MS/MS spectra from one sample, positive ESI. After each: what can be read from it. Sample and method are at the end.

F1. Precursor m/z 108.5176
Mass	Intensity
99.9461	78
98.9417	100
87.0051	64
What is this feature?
Reads as inorganic or metal-containing ion. A better scan would help confirm this. It comes off at 600 s.

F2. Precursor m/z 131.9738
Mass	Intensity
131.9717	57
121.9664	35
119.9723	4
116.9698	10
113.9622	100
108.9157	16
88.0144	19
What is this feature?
Likely iron adduct ion: FeC2H6NO2+. A better scan would help confirm this. It comes off at 600 s.

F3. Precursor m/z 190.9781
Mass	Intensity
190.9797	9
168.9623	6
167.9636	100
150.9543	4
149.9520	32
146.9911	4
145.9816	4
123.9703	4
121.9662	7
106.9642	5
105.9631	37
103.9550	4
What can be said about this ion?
Reads as inorganic or metal-containing ion. It comes off at 599 s.

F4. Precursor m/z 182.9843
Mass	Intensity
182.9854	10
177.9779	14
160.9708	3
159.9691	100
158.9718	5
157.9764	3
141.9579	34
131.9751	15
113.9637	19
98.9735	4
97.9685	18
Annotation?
Reads as inorganic or metal-containing ion. It comes off at 600 s.

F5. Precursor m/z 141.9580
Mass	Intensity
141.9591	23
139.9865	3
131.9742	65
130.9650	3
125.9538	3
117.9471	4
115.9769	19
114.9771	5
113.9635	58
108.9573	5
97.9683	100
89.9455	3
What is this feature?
Reads as inorganic or metal-containing ion. It comes off at 601 s.

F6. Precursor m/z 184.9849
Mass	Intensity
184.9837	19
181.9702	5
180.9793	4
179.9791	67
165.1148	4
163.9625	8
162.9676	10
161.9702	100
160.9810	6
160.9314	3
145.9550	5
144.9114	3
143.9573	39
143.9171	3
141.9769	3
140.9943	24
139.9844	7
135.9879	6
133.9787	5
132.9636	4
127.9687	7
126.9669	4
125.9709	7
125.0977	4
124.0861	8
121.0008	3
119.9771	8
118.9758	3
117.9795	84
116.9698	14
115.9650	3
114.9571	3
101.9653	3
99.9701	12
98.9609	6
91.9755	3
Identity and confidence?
Reads as inorganic or metal-containing ion. It comes off at 598 s.

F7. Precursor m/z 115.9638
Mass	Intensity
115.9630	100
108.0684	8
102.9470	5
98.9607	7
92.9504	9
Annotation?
Reads as inorganic or metal-containing ion. It comes off at 599 s.

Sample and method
Organism: Homo sapiens
MS platform: maXis
Preparation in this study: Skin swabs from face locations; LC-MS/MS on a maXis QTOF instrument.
Sample metadata: time: day 14, 4 hours after use; material: facial skin swab; treatment: Colgate facial cleanser
Study: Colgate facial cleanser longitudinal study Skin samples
Keywords: Facial cleanser, skin, temporal
Repository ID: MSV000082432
